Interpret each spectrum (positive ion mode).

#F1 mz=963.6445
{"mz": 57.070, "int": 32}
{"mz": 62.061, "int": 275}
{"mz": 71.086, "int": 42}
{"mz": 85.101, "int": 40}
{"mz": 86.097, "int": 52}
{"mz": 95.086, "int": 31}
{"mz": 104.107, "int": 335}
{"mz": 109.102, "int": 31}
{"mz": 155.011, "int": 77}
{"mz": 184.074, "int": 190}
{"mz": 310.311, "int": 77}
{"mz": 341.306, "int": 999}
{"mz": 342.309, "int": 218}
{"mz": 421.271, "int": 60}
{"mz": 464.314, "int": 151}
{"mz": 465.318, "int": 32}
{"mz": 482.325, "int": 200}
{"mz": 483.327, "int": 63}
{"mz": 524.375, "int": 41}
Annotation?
The ion is C46H97N2O14P2+. A better scan would help confirm this. Confidence 0.92. RT = 5.4 min.
Assigned peaks: 62.061: C2H8NO+; 71.086: C5H11+; 85.101: C6H13+; 86.097: C5H12N+; 104.107: C5H14NO+; 155.011: C3H8O5P+; 184.074: C5H15NO4P+; 310.311: C20H40NO+; 341.306: C21H41O3+; 421.271: C23H37N2O5+; 464.314: C23H47NO6P+; 482.325: C23H49NO7P+

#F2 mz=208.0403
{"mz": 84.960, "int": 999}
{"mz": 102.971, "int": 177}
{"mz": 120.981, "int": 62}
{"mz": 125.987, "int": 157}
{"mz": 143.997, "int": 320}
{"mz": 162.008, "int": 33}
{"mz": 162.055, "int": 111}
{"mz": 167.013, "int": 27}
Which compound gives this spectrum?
Reads as calcium adduct ion (CaC7H10N3O2+). Confidence 0.80. RT = 1.7 min

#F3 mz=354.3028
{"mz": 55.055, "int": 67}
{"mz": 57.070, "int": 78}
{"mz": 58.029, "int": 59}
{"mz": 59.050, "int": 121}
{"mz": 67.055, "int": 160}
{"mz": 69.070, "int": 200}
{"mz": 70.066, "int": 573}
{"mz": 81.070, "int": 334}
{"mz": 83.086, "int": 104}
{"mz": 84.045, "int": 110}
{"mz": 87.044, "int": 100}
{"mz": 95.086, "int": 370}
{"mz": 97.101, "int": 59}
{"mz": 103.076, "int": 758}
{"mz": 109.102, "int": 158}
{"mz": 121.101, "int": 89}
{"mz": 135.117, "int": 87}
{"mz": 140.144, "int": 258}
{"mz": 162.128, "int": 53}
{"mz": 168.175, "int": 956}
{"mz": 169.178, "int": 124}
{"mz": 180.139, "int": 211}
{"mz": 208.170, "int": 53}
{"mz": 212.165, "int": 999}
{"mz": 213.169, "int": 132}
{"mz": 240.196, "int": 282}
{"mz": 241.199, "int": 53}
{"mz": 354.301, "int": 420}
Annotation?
Low-mass fragments fit 140.144 C9H18N+, 135.117 C10H15+, 121.101 C9H13+, 109.102 C8H13+, 103.076 C5H11O2+, 97.101 C7H13+, 95.086 C7H11+, 87.044 C4H7O2+, 84.045 C4H6NO+, 83.086 C6H11+, 81.070 C6H9+, 70.066 C4H8N+, 69.070 C5H9+, 67.055 C5H7+, 59.050 C3H7O+, 58.029 C2H4NO+, 57.070 C4H9+, 55.055 C4H7+. RT = 6.1 min

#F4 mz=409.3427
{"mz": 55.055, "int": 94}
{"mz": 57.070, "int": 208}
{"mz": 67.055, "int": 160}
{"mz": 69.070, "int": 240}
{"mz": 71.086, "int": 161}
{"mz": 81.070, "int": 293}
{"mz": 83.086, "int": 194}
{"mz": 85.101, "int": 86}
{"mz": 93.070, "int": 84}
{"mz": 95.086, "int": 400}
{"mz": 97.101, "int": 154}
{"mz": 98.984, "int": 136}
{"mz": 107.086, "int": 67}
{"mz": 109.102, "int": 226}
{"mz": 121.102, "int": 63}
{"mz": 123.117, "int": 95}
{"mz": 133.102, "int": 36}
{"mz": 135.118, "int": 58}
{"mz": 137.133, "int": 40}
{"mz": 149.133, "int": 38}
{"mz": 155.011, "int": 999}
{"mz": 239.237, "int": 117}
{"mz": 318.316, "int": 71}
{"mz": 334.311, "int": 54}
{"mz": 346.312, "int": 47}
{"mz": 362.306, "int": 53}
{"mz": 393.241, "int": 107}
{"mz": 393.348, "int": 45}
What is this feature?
The ion is C24H45N2O3+. Confidence 0.95. RT = 6.1 min.
Assigned peaks: 55.055: C4H7+; 57.070: C4H9+; 67.055: C5H7+; 69.070: C5H9+; 71.086: C5H11+; 81.070: C6H9+; 83.086: C6H11+; 85.101: C6H13+; 93.070: C7H9+; 95.086: C7H11+; 97.101: C7H13+; 107.086: C8H11+; 109.102: C8H13+; 121.102: C9H13+; 123.117: C9H15+; 135.118: C10H15+; 137.133: C10H17+; 239.237: C16H31O+; 318.316: C22H40N+ (C2H5NO3 lost); 334.311: C22H40NO+ (C2H5NO2 lost); 346.312: C23H40NO+ (CH5NO2 lost); 362.306: C23H40NO2+ (CH5NO lost)

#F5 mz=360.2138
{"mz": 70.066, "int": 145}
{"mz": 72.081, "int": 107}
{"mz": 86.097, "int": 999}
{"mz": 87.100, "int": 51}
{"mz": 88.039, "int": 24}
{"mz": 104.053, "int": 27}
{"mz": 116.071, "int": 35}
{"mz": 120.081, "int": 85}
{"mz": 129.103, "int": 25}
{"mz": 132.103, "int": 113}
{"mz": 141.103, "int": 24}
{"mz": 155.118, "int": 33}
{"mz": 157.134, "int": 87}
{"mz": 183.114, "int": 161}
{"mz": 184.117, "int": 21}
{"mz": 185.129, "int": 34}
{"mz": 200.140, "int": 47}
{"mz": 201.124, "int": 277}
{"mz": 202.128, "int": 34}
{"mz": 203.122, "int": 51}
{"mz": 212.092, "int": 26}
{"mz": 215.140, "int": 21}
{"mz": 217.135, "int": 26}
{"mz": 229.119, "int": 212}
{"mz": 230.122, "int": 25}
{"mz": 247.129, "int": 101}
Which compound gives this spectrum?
[M+H]+ of C16H29N3O6; a weak lead is Leu-Asp-Ile, CCC(C)C(NC(=O)C(CC(=O)O)NC(=O)C(N)CC(C)C)C(=O)O or something close to it. Confidence 0.51. RT = 2.3 min.
Chance of each structure for C16H29N3O6 [M+H]+: Ile-Asp-Ile, CCC(C)C(N)C(=O)NC(CC(=O)O)C(=O)NC(C(=O)O)C(C)CC 13%; Leu-Asp-Ile, CCC(C)C(NC(=O)C(CC(=O)O)NC(=O)C(N)CC(C)C)C(=O)O 8%; Ile-Asp-Leu, CCC(C)C(N)C(=O)NC(CC(=O)O)C(=O)NC(CC(C)C)C(=O)O 6%; Leu-Asp-Leu, CC(C)CC(N)C(=O)NC(CC(=O)O)C(=O)NC(CC(C)C)C(=O)O 6%; none of these 67%
Assigned peaks: 70.066: C4H8N+; 72.081: C4H10N+; 86.097: C5H12N+; 120.081: C8H10N+; 132.103: C6H14NO2+; 157.134: C8H17N2O+; 183.114: C9H15N2O2+; 200.140: C9H18N3O2+; 201.124: C9H17N2O3+; 229.119: C10H17N2O4+; 247.129: C10H19N2O5+

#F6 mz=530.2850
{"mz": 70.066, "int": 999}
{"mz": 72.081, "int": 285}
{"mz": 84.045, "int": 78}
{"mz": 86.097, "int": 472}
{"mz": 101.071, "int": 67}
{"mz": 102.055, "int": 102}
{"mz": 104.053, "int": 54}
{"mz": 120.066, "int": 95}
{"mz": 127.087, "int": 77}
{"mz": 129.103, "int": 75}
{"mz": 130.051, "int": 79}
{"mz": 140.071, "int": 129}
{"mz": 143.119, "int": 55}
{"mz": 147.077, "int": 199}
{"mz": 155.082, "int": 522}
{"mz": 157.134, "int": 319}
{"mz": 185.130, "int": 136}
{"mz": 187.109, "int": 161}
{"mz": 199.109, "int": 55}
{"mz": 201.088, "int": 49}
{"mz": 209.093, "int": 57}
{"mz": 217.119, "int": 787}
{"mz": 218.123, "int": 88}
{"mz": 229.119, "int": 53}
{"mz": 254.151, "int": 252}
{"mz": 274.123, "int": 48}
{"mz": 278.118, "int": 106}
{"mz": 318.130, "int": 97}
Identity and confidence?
Ion C23H40N5O9+, likely [M+H]+ of C23H39N5O9; structure open. Confidence 0.82. RT = 1.4 min.
Assigned peaks: 70.066: C4H8N+; 72.081: C4H10N+; 84.045: C4H6NO+; 86.097: C5H12N+; 101.071: C4H9N2O+; 102.055: C4H8NO2+; 120.066: C4H10NO3+; 127.087: C6H11N2O+; 129.103: C6H13N2O+; 130.051: C5H8NO3+; 140.071: C7H10NO2+; 143.119: C7H15N2O+; 147.077: C5H11N2O3+; 155.082: C7H11N2O2+; 157.134: C8H17N2O+; 185.130: C9H17N2O2+; 187.109: C8H15N2O3+; 199.109: C9H15N2O3+; 201.088: C8H13N2O4+; 209.093: C10H13N2O3+; 217.119: C9H17N2O4+; 229.119: C10H17N2O4+; 254.151: C12H20N3O3+; 274.123: C19H16NO+; 278.118: C18H16NO2+; 318.130: C12H20N3O7+

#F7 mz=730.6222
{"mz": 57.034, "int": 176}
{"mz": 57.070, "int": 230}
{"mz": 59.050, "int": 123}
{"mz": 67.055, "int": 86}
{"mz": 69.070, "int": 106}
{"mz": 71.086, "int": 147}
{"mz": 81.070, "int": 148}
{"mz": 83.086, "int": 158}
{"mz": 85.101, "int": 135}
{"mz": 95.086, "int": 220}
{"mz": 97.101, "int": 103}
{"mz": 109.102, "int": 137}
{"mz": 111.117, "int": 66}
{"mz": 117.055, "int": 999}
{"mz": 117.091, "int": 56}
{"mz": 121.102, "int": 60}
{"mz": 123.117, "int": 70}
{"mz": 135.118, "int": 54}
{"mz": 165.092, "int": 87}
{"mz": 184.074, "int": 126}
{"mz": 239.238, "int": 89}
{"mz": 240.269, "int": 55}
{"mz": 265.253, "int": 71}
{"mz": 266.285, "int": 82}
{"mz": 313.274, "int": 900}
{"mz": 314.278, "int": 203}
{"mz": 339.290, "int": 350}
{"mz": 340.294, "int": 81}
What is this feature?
Formula candidates: C42H84NO8+ (95% of fragment height). Assuming C42H84NO8+: fragments: 339.290 C21H39O3+, 313.274 C19H37O3+, 266.285 C18H36N+, 265.253 C18H33O+, 240.269 C16H34N+, 239.238 C16H31O+, 165.092 C10H13O2+, 135.118 C10H15+, 123.117 C9H15+, 121.102 C9H13+, 117.091 C6H13O2+, 117.055 C5H9O3+, 111.117 C8H15+, 109.102 C8H13+, 97.101 C7H13+, 95.086 C7H11+, 85.101 C6H13+, 83.086 C6H11+, 81.070 C6H9+, 71.086 C5H11+, 69.070 C5H9+, 67.055 C5H7+, 59.050 C3H7O+, 57.070 C4H9+, 57.034 C3H5O+. RT = 6.5 min

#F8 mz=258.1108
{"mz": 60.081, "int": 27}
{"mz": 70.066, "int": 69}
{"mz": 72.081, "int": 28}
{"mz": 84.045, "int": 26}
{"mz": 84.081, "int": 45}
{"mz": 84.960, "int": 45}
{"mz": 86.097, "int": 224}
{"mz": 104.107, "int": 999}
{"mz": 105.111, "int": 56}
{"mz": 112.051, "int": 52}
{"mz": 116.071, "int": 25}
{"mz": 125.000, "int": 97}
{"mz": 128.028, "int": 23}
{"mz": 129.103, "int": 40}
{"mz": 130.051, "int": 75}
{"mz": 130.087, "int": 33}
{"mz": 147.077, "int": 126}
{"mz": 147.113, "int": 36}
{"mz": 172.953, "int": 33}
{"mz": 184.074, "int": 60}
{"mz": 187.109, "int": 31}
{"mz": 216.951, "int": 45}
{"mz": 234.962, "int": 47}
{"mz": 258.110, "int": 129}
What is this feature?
Low-mass fragments fit 147.077 C5H11N2O3+, 130.051 C5H8NO3+, 112.051 C4H6N3O+, 104.107 C5H14NO+, 86.097 C5H12N+, 70.066 C4H8N+. Formula candidates: C8H21NO6P+ (60% of fragment height). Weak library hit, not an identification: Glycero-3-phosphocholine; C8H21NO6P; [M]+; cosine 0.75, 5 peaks. RT = 0.3 min

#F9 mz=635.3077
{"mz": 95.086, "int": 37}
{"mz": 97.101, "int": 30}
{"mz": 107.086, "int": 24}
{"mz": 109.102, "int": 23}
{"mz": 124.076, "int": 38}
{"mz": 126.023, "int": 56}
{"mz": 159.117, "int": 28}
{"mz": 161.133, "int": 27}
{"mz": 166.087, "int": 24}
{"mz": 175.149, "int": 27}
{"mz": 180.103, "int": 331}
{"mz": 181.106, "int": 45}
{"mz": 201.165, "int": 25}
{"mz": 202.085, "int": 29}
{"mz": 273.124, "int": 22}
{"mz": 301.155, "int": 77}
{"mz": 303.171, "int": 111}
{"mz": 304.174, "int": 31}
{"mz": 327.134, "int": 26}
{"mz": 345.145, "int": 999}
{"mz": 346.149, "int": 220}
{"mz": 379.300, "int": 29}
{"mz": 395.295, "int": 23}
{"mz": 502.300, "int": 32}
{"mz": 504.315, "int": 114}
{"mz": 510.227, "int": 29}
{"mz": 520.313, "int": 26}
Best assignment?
Ion C34H43N4O8+, likely [M+H]+ of C34H42N4O8; structure open. Confidence 0.83. RT = 4.2 min.
Assigned peaks: 180.103: C10H14NO2+; 301.155: C17H21N2O3+; 303.171: C17H23N2O3+; 345.145: C18H21N2O5+

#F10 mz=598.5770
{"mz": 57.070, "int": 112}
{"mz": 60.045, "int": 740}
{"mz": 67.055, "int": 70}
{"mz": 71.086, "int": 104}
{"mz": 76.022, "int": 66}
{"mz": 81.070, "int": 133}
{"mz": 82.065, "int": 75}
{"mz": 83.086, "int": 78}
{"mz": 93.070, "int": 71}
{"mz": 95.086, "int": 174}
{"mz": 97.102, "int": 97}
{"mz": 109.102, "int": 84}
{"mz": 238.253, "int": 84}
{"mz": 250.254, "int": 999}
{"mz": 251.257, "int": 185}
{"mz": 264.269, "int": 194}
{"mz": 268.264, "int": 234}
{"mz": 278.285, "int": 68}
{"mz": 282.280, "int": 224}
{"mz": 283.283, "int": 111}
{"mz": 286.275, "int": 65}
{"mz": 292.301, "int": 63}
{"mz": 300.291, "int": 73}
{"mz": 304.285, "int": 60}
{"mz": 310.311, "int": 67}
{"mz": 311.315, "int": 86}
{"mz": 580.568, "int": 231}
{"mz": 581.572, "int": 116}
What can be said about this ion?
Ion C37H76NO4+, likely [M+H]+ of C37H75NO4; structure open. Confidence 0.81. RT = 6.6 min.
Assigned peaks: 57.070: C4H9+; 60.045: C2H6NO+; 67.055: C5H7+; 71.086: C5H11+; 81.070: C6H9+; 82.065: C5H8N+; 83.086: C6H11+; 93.070: C7H9+; 95.086: C7H11+; 97.102: C7H13+; 109.102: C8H13+; 238.253: C16H32N+; 250.254: C17H32N+; 264.269: C18H34N+; 268.264: C17H34NO+; 278.285: C19H36N+; 282.280: C18H36NO+; 286.275: C17H36NO2+; 292.301: C20H38N+; 300.291: C18H38NO2+; 304.285: C17H38NO3+; 310.311: C20H40NO+; 580.568: C37H74NO3+ (H2O lost)

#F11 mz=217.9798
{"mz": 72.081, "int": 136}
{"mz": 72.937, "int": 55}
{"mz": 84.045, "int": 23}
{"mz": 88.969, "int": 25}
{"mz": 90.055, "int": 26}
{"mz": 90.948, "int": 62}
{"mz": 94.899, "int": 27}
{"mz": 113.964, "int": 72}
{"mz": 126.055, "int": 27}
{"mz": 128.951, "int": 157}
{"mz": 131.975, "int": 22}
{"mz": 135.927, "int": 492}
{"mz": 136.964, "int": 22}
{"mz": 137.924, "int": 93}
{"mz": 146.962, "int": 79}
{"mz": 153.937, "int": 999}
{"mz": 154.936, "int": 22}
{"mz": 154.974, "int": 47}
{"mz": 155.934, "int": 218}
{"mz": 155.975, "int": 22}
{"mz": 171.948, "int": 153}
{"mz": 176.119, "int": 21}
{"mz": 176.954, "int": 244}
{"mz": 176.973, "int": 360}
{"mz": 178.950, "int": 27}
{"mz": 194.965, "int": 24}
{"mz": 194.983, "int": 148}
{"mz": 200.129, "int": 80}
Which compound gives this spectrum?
Likely inorganic or metal-containing ion. Confidence 0.80. RT = 7.8 min

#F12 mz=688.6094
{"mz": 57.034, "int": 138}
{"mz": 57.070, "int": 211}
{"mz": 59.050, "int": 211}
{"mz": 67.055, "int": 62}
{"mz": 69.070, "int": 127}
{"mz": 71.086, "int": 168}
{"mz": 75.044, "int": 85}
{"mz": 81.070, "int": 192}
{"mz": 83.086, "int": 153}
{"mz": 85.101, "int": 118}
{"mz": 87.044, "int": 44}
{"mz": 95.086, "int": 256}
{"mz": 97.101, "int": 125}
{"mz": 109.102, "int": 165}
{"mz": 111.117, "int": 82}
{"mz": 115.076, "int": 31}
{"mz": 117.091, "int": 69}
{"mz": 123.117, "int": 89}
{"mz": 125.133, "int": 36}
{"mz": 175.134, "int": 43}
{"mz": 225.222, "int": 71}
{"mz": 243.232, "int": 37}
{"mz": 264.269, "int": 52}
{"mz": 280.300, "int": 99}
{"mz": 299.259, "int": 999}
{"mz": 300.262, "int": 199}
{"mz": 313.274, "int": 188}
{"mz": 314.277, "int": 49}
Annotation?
Formula candidates: C40H82NO7+ (94% of fragment height). Assuming C40H82NO7+: fragments: 313.274 C19H37O3+, 299.259 C18H35O3+, 280.300 C19H38N+, 264.269 C18H34N+, 225.222 C15H29O+, 175.134 C9H19O3+, 123.117 C9H15+, 117.091 C6H13O2+, 111.117 C8H15+, 109.102 C8H13+, 97.101 C7H13+, 95.086 C7H11+, 87.044 C4H7O2+, 85.101 C6H13+, 83.086 C6H11+, 81.070 C6H9+, 75.044 C3H7O2+, 71.086 C5H11+, 69.070 C5H9+, 67.055 C5H7+, 59.050 C3H7O+, 57.070 C4H9+, 57.034 C3H5O+. RT = 7.6 min

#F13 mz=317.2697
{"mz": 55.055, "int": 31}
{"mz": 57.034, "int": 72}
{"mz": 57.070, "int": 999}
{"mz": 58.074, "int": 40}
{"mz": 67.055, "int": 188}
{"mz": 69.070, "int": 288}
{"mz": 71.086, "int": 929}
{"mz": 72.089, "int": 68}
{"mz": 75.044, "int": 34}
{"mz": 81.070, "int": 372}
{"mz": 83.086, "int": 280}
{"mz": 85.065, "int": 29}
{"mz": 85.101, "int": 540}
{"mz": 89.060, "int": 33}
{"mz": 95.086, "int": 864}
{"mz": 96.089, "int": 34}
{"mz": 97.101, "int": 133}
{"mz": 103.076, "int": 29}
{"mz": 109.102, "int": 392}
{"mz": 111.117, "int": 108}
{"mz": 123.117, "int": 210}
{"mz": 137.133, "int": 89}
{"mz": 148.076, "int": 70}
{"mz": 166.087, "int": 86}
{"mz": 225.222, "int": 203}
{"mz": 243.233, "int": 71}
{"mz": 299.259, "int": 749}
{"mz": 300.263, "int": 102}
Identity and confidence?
A weak lead: MG 15:0, C18H36O4, [M+H]+. Confidence 0.68. RT = 7.6 min.
Assigned peaks: 57.034: C3H5O+; 57.070: C4H9+; 67.055: C5H7+; 69.070: C5H9+; 71.086: C5H11+; 81.070: C6H9+; 83.086: C6H11+; 85.101: C6H13+; 95.086: C7H11+; 97.101: C7H13+; 109.102: C8H13+; 111.117: C8H15+; 123.117: C9H15+; 137.133: C10H17+; 225.222: C15H29O+ (C3H8O3 lost); 243.233: C15H31O2+ (C3H6O2 lost); 299.259: C18H35O3+ (H2O lost)

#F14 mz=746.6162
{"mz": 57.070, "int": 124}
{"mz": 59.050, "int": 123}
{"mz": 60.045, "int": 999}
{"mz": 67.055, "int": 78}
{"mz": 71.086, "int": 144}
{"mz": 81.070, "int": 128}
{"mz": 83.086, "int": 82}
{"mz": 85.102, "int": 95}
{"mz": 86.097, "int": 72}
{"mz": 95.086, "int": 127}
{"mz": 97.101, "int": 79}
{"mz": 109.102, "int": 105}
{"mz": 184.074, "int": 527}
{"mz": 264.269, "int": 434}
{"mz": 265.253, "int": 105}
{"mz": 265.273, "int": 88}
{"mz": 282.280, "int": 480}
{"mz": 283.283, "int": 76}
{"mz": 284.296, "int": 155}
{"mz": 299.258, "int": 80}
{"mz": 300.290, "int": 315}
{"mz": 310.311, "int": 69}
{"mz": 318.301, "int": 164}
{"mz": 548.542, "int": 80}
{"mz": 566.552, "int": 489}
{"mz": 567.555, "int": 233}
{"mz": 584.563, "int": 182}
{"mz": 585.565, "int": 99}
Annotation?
Neutral losses: C6H10O5 to 584.563, C6H12O6 to 566.552. Low-mass fragments fit 109.102 C8H13+, 97.101 C7H13+, 95.086 C7H11+, 86.097 C5H12N+, 85.102 C6H13+, 83.086 C6H11+, 81.070 C6H9+, 71.086 C5H11+, 67.055 C5H7+, 60.045 C2H6NO+, 59.050 C3H7O+, 57.070 C4H9+. RT = 6.9 min

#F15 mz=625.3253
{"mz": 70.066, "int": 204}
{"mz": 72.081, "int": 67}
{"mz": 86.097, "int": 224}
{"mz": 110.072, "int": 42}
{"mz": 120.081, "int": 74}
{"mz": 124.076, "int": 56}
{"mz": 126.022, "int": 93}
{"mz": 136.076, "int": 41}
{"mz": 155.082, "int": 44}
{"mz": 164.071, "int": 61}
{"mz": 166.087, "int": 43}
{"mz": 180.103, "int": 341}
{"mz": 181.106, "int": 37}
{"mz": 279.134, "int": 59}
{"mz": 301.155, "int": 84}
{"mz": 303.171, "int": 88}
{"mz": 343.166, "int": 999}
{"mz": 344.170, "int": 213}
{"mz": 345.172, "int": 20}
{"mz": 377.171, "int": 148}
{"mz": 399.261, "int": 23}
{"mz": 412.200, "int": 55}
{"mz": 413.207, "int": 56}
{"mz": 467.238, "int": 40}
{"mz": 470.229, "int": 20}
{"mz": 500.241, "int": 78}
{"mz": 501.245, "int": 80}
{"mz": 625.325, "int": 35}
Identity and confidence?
Tentative composition C33H45N4O8+. Confidence 0.65. RT = 3.1 min.
Assigned peaks: 70.066: C4H8N+; 72.081: C4H10N+; 86.097: C5H12N+; 110.072: C5H8N3+; 120.081: C8H10N+; 124.076: C7H10NO+; 136.076: C8H10NO+; 155.082: C7H11N2O2+; 164.071: C9H10NO2+; 166.087: C9H12NO2+; 180.103: C10H14NO2+; 279.134: C14H19N2O4+; 301.155: C17H21N2O3+; 303.171: C17H23N2O3+; 343.166: C19H23N2O4+; 377.171: C19H25N2O6+; 413.207: C23H29N2O5+; 500.241: C26H34N3O7+; 625.325: precursor

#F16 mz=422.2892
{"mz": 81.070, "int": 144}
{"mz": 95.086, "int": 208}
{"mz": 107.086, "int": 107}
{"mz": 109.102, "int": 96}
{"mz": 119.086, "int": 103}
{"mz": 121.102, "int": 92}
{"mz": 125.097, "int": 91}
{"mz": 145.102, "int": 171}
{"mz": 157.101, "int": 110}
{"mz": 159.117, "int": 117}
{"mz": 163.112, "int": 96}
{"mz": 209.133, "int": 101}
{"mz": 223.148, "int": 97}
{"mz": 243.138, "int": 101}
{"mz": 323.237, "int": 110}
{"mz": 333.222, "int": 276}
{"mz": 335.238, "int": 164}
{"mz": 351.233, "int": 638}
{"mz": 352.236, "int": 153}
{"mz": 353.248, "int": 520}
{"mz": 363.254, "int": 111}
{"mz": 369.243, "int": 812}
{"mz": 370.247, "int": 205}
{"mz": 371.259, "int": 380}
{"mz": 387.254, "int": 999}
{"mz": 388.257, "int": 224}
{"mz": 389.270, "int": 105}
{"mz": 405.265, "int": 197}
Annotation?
[M+NH4]+ of C24H36O5; a weak lead is 3a-7,12-diketo-cholanic-acid, CC(CCC(=O)O)C1CCC2C3C(=O)CC4CC(O)CCC4(C)C3CC(=O)C12C or something close to it. Confidence 0.64. RT = 3.8 min.
Chance of each structure for C24H36O5 [M+NH4]+: 3a-7,12-diketo-cholanic-acid, CC(CCC(=O)O)C1CCC2C3C(=O)CC4CC(O)CCC4(C)C3CC(=O)C12C 34%; 3alpha-Hydroxy-1,7-dioxo-5beta-cholan-24-oic Acid, CC(CCC(=O)O)C1CCC2C3C(=O)CC4CC(O)CC(=O)C4(C)C3CCC12C 5%; CC(CCC(=O)O)C1CCC2C3CC(=O)C4CC(=O)CCC4(C)C3CC(O)C12C 3%; none of these 58%
Assigned peaks: 81.070: C6H9+; 95.086: C7H11+; 107.086: C8H11+; 109.102: C8H13+; 119.086: C9H11+; 121.102: C9H13+; 125.097: C8H13O+; 145.102: C11H13+; 157.101: C12H13+; 159.117: C12H15+; 163.112: C11H15O+; 209.133: C16H17+; 223.148: C17H19+; 323.237: C23H31O+ (CH9NO4 lost); 333.222: C24H29O+ (H11NO4 lost); 351.233: C24H31O2+ (H9NO3 lost); 363.254: C22H35O4+ (C2H5NO lost); 369.243: C24H33O3+ (2 H2O + NH3 lost); 387.254: C24H35O4+ (H2O + NH3 lost); 405.265: C24H37O5+ (NH3 lost)

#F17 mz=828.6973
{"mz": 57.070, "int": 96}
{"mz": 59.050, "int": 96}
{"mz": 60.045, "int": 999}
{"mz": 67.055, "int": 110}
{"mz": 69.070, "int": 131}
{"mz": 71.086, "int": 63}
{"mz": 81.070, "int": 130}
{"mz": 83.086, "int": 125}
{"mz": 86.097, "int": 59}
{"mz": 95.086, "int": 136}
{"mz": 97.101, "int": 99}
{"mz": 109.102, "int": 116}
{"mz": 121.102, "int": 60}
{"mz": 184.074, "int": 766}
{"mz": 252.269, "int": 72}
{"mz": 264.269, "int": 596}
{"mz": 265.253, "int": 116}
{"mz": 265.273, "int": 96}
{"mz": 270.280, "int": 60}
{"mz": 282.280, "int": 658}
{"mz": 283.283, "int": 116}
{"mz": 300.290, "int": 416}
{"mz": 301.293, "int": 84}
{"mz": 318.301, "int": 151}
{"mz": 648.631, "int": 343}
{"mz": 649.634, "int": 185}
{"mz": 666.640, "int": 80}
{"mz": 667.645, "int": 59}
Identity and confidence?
Low-mass fragments fit 121.102 C9H13+, 109.102 C8H13+, 97.101 C7H13+, 95.086 C7H11+, 86.097 C5H12N+, 83.086 C6H11+, 81.070 C6H9+, 71.086 C5H11+, 69.070 C5H9+, 67.055 C5H7+, 60.045 C2H6NO+, 59.050 C3H7O+, 57.070 C4H9+. RT = 6.7 min

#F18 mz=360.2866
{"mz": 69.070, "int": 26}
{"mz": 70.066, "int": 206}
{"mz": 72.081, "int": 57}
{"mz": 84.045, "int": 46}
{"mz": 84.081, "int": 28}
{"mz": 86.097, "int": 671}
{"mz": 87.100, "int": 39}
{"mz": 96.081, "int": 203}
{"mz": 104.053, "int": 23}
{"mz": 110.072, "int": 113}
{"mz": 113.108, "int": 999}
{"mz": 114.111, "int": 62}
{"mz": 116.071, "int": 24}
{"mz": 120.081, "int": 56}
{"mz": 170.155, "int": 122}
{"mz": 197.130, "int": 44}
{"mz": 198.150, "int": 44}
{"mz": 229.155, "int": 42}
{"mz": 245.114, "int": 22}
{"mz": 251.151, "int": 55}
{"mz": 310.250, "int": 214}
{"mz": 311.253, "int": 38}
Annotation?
Formula candidates: C18H38N3O4+ (87% of fragment height). Assuming C18H38N3O4+: peaks explained: 310.250 C17H32N3O2+, 229.155 C11H21N2O3+, 198.150 C11H20NO2+, 197.130 C10H17N2O2+, 170.155 C10H20NO+, 120.081 C8H10N+, 113.108 C6H13N2+, 110.072 C5H8N3+, 96.081 C6H10N+, 86.097 C5H12N+, 84.045 C4H6NO+, 72.081 C4H10N+, 70.066 C4H8N+. RT = 2.5 min

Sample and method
Source: Mus musculus
Mass spectrometer: Q-Exactive
Preparation in this study: Fecal pellets extracted in 50:50 methanol-water, dried, resuspended; Vanquish UPLC with C18 Kinetex column, Q Exactive, water/acetonitrile with 0.1% formic acid.
Material: feces
Project: assorted dataset
Keywords: hypoxia atherosclerosis sleep apnea
MassIVE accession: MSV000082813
